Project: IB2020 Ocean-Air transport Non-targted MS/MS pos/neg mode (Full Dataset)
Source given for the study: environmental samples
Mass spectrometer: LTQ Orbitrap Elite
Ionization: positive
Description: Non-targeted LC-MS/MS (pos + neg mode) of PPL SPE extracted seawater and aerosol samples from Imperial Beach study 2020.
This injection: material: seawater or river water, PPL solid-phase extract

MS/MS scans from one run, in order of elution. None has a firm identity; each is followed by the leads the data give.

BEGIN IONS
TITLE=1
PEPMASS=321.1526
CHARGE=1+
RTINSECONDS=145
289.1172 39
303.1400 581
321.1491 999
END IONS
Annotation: Tentative composition C17H22NO5+. What was isolated is the M+1 isotope of that ion.

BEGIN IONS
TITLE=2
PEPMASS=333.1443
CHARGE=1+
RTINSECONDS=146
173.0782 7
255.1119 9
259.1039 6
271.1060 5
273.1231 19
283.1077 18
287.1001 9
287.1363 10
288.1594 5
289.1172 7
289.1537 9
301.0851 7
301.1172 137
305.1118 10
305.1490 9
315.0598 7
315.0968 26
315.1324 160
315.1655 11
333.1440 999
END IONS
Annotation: C17H21N2O5+; most likely C17H20N2O5 as [M+H]+. No structure assigned. Estimated probability 0.86.
Assigned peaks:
255.1119: C15H15N2O2+ (loss of C2H6O3)
273.1231: C15H17N2O3+ (loss of C2H4O2)
289.1172: C15H17N2O4+ (loss of C2H4O)
289.1537: C16H21N2O3+ (loss of CO2)
301.1172: C16H17N2O4+ (loss of CH4O)
305.1118: C15H17N2O5+ (loss of C2H4)
305.1490: C16H21N2O4+ (loss of CO)
315.1324: C17H19N2O4+ (loss of H2O)
333.1440: C17H21N2O5+ (precursor)

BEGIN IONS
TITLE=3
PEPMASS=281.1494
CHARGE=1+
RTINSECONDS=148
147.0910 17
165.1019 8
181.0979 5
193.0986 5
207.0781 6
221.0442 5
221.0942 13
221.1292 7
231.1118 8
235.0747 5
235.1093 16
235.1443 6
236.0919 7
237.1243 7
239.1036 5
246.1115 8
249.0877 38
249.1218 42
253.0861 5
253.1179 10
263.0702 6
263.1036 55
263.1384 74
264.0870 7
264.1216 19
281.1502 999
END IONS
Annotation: Losses from the precursor: NH3 to 264.1216, H2O to 263.1384, C2H4 to 253.1179, CH4O to 249.1218. By mass alone: 165.1019 C9H13N2O+, 147.0910 C9H11N2+.

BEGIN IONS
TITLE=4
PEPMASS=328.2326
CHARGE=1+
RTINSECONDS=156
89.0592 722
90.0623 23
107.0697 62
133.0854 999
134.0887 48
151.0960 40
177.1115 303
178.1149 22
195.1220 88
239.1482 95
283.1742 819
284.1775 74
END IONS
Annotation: [M+NH4]+ of C14H30O7; best candidate, uncertain: CCOCCOCCOCCOCCOCCOCCO. Likely class: Organooxygen compounds. Estimated probability 0.63.
Assigned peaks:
89.0592: C4H9O2+
107.0697: C4H11O3+
133.0854: C6H13O3+ (loss of C8H21NO4)
177.1115: C8H17O4+ (loss of C6H17NO3)
195.1220: C8H19O5+ (loss of C6H15NO2)
239.1482: C10H23O6+ (loss of C4H11NO)
283.1742: C12H27O7+ (loss of C2H7N)
Structure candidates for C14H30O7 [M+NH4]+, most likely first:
CCOCCOCCOCCOCCOCCOCCO, p=63%
something else, p=37%

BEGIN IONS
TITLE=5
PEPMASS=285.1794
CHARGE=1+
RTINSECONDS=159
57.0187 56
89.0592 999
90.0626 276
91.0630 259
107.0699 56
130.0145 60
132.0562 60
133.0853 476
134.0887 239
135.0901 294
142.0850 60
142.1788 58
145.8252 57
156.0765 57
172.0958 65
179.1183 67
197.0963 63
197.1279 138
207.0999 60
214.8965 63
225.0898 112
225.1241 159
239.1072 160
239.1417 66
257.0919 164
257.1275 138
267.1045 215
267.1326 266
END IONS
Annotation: By mass alone: 172.0958 C8H14NO3+, 133.0853 C6H13O3+, 107.0699 C4H11O3+, 89.0592 C4H9O2+. Commonly read as 133.0853 (polyethylene glycol unit), 89.0592 (polyethylene glycol unit), though other structures fit.

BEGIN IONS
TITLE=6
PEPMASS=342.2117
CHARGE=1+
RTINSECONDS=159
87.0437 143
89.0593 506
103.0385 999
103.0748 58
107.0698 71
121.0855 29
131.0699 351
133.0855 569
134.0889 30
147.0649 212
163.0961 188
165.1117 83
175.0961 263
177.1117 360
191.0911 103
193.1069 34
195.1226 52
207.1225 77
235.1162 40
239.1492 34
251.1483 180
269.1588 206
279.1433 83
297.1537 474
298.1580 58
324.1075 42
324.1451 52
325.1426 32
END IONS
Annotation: [M+NH4]+ of C14H28O8; a weak lead is CCOC(=O)COCCOCCOCCOCCOCCO or something close to it. Estimated probability 0.51.
Assigned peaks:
87.0437: C4H7O2+
89.0593: C4H9O2+
103.0385: C4H7O3+
103.0748: C5H11O2+
107.0698: C4H11O3+
131.0699: C6H11O3+
133.0855: C6H13O3+
147.0649: C6H11O4+ (loss of C8H21NO4)
163.0961: C7H15O4+ (loss of C7H17NO4)
165.1117: C7H17O4+ (loss of C7H15NO4)
175.0961: C8H15O4+ (loss of C6H17NO4)
177.1117: C8H17O4+ (loss of C6H15NO4)
195.1226: C8H19O5+ (loss of C6H13NO3)
207.1225: C9H19O5+ (loss of C5H13NO3)
251.1483: C11H23O6+ (loss of C3H9NO2)
269.1588: C11H25O7+ (loss of C3H7NO)
279.1433: C12H23O7+ (loss of C2H9NO)
297.1537: C12H25O8+ (loss of C2H7N)
Structure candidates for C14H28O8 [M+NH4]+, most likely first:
CCOC(=O)COCCOCCOCCOCCOCCO, p=42%
something else, p=58%

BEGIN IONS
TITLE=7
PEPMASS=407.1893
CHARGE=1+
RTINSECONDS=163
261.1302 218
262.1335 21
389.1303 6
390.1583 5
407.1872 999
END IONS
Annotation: C16H32NaO10+; most likely C16H32O10 as [M+Na]+. No structure assigned. Estimated probability 0.88.
Assigned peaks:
261.1302: C10H22NaO6+ (loss of C6H10O4)
407.1872: C16H32NaO10+ (precursor)
Structure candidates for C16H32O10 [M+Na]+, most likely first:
CC1OC(OCCOCCOCCOCCOCCO)C(O)C(O)C1O (in silico), p=11%
something else, p=89%

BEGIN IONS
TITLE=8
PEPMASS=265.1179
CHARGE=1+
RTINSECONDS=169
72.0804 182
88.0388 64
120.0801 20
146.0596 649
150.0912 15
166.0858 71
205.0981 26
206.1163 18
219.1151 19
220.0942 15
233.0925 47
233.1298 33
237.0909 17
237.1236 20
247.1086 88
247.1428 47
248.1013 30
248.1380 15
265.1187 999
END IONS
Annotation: C13H17N2O4+; most likely C13H16N2O4 as [M+H]+. No structure assigned. Estimated probability 0.78.
Assigned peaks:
72.0804: C4H10N+ (loss of C9H7NO4)
88.0388: C3H6NO2+ (loss of C10H11NO2)
146.0596: C9H8NO+ (loss of C4H9NO3)
166.0858: C9H12NO2+ (loss of C4H5NO2)
265.1187: C13H17N2O4+ (precursor)

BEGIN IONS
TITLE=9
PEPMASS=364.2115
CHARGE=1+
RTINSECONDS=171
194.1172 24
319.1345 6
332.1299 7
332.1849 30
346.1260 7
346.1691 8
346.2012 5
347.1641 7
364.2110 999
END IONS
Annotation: Tentative composition C20H30NO5+. Estimated probability 0.68.
Assigned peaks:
194.1172: C11H16NO2+ (loss of C9H14O3)
332.1849: C19H26NO4+ (loss of CH4O)
364.2110: C20H30NO5+ (precursor)

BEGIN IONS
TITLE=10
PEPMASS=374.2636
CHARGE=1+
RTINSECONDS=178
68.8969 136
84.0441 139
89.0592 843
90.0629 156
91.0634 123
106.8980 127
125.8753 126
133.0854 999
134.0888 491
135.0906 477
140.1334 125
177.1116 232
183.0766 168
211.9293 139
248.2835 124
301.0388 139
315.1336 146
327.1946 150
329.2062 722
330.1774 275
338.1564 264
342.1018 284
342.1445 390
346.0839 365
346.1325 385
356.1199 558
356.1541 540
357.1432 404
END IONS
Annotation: By mass alone: 135.0906 C8H11N2+, 133.0854 C6H13O3+, 89.0592 C4H9O2+, 84.0441 C4H6NO+. Commonly read as 133.0854 (polyethylene glycol unit), 89.0592 (polyethylene glycol unit), though other structures fit.

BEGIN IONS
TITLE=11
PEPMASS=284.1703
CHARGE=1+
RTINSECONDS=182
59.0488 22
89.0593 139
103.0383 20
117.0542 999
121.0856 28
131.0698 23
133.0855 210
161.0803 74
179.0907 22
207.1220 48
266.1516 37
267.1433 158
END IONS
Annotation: [M+NH4]+ of C11H22O7; best candidate, uncertain: COC(=O)COCCOCCOCCOCCO. Likely class: Carboxylic acids and derivatives. Estimated probability 0.69.
Assigned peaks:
89.0593: C4H9O2+ (loss of C7H17NO5)
117.0542: C5H9O3+ (loss of C6H17NO4)
133.0855: C6H13O3+ (loss of C5H13NO4)
207.1220: C9H19O5+ (loss of C2H7NO2)
267.1433: C11H23O7+ (loss of NH3)
Structure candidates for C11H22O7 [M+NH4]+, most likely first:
COC(=O)COCCOCCOCCOCCO, p=69%
something else, p=31%

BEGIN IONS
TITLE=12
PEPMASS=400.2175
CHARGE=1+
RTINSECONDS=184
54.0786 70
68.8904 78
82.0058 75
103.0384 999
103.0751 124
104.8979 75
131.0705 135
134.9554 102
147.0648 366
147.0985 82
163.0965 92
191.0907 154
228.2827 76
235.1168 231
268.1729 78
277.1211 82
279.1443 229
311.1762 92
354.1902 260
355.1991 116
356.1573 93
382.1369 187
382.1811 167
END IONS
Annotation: Candidate ion formulas, none certain: C16H34NO10+, score 0.19. By mass alone: 147.0648 C6H11O4+, 103.0751 C5H11O2+, 103.0384 C4H7O3+.

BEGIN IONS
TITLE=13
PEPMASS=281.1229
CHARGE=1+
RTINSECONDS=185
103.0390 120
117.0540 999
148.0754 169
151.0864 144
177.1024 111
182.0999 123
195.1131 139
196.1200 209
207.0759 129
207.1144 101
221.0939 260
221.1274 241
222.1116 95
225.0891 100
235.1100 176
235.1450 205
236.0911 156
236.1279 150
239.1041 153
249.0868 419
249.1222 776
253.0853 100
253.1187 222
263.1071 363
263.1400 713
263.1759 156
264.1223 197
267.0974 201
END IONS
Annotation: Composition C11H21O8+; not identified further. This scan alone may not settle the call.

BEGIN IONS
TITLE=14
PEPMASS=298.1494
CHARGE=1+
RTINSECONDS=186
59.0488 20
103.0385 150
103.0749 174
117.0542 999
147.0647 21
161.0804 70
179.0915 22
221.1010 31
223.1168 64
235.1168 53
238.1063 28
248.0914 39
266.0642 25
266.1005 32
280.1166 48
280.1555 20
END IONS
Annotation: [M+NH4]+ of C11H20O8; best candidate, uncertain: COC(=O)COCCOCCOCCOCC(=O)O. Likely class: Carboxylic acids and derivatives. Estimated probability 0.56.
Assigned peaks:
103.0385: C4H7O3+ (loss of C7H17NO5)
103.0749: C5H11O2+ (loss of C6H13NO6)
117.0542: C5H9O3+ (loss of C6H15NO5)
161.0804: C7H13O4+ (loss of C4H11NO4)
223.1168: C9H19O6+ (loss of C2H5NO2)
235.1168: C10H19O6+ (loss of CH5NO2)
Structure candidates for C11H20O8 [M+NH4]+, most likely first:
COC(=O)COCCOCCOCCOCC(=O)O, p=56%
something else, p=44%

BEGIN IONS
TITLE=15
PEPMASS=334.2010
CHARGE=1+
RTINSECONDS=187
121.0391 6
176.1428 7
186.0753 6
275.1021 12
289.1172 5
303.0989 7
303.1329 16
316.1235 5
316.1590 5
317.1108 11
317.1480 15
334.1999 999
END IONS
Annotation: Composition C19H28NO4+; not identified further. This scan alone may not settle the call.

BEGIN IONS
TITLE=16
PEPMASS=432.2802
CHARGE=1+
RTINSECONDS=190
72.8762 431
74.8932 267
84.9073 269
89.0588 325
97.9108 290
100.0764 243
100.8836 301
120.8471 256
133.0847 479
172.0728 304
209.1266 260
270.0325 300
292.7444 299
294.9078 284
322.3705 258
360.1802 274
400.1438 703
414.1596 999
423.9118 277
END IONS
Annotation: Tentative composition C18H42NO10+. This scan alone may not settle the call.

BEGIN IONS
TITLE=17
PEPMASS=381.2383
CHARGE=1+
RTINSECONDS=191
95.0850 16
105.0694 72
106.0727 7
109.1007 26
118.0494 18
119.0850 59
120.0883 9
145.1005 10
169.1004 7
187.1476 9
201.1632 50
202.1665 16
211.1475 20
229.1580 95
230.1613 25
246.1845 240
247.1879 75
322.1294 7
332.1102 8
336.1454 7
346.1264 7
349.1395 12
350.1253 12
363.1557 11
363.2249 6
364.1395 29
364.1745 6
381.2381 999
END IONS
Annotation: Tentative composition C20H33N2O5+. This ion alone may not settle the call. Estimated probability 0.50.
Assigned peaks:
95.0850: C7H11+
105.0694: C8H9+
109.1007: C8H13+
118.0494: C4H8NO3+
119.0850: C9H11+
145.1005: C11H13+
201.1632: C15H21+ (loss of C5H12N2O5)
229.1580: C16H21O+ (loss of C4H12N2O4)
246.1845: C16H24NO+ (loss of C4H9NO4)
381.2381: C20H33N2O5+ (precursor)

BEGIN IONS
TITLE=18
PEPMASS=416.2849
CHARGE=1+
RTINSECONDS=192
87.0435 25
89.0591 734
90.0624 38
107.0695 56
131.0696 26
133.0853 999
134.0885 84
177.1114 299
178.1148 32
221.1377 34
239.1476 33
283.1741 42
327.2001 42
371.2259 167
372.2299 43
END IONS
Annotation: C18H42NO9+; most likely C18H38O9 as [M+NH4]+. No structure assigned. Likely class: Organooxygen compounds. Estimated probability 0.84.
Assigned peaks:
89.0591: C4H9O2+
107.0695: C4H11O3+
133.0853: C6H13O3+
177.1114: C8H17O4+
283.1741: C12H27O7+ (loss of C6H15NO2)
327.2001: C14H31O8+ (loss of C4H11NO)
371.2259: C16H35O9+ (loss of C2H7N)
Structure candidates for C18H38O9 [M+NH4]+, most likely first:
3,6,9,12,15,18,21,24-octaoxahexacosan-1-ol, CCOCCOCCOCCOCCOCCOCCOCCOCCO, p=41%
something else, p=59%

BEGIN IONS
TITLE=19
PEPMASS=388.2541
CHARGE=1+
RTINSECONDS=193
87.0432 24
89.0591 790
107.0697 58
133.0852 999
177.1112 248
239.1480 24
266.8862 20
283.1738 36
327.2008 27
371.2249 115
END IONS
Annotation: [M+NH4]+ of C16H34O9, probably Octaethylene glycol, OCCOCCOCCOCCOCCOCCOCCOCCO. Likely class: Organooxygen compounds. Estimated probability 0.89.
Assigned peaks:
89.0591: C4H9O2+ (*CCOCCO)
107.0697: C4H11O3+ (*OCCOCCO)
133.0852: C6H13O3+ (*CCOCCOCCO)
177.1112: C8H17O4+ (*CCOCCOCCOCCO)
371.2249: C16H35O9+ (loss of NH3)
Structure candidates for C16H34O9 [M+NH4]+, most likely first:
Octaethylene glycol, OCCOCCOCCOCCOCCOCCOCCOCCO, p=89%
something else, p=11%
